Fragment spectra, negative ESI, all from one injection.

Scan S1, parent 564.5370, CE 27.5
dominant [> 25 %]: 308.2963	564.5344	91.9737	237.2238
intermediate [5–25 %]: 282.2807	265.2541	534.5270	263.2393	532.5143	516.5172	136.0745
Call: A weak lead: Cer 36:1;O2, C36H71NO3, [M-H]-. RT 12.7 min.
Assigned peaks: 564.5344 C36H70NO3- precursor; 534.5270 C35H68NO2- (CH2O lost); 532.5143 C35H66NO2- (CH4O lost); 516.5172 C35H66NO- (CH4O2 lost); 308.2963 C20H38NO-; 282.2807 C18H36NO-; 265.2541 C18H33O-; 263.2393 C18H31O-; 237.2238 C16H29O-

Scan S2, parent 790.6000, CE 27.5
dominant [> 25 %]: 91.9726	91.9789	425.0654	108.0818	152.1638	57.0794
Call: Ion formula probably C44H85ClNO8-. This ion alone may not settle the call. Much of the strong signal is not assigned to this ion. RT 13.3 min.

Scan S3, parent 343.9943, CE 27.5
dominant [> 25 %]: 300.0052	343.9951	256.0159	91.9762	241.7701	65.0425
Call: Ion formula probably C14H6ClF3NO4-. RT 14.9 min.
Assigned peaks: 343.9951 C14H6ClF3NO4- precursor; 300.0052 C13H6ClF3NO2- (CO2 lost); 256.0159 C12H6ClF3N- (C2O4 lost)
Possible structures for C14H7ClF3NO4 [M-H]- (probability): C=C(C#CC1(C(F)(F)F)OC(=O)Nc2ccc(Cl)cc21)C(=O)O (in silico), p=0.11; something else, p=0.89

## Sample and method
Species: Mus musculus
Mass spectrometer: Thermo Q Exactive Orbitrap
Treatment: dimethyl fumarate
Medium: high-fat diet
Material: blood plasma
Sample metadata: diet: HFD; sample source: Plasma
Data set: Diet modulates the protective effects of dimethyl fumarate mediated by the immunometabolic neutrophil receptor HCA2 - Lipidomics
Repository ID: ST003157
